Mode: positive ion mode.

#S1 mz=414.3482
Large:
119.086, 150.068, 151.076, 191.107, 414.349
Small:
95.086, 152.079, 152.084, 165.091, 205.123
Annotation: By mass alone: 151.076 C9H11O2+, 119.086 C9H11+. Retention 478 s.

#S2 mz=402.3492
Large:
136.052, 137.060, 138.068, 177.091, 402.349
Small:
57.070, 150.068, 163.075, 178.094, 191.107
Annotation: By mass alone: 137.060 C8H9O2+, 57.070 C4H9+. Retention 486 s.

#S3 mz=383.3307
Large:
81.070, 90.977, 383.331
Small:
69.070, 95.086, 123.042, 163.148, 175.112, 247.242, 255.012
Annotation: Ion formula probably C27H43O+. This spectrum alone may not be enough to confirm it. Retention 499 s.
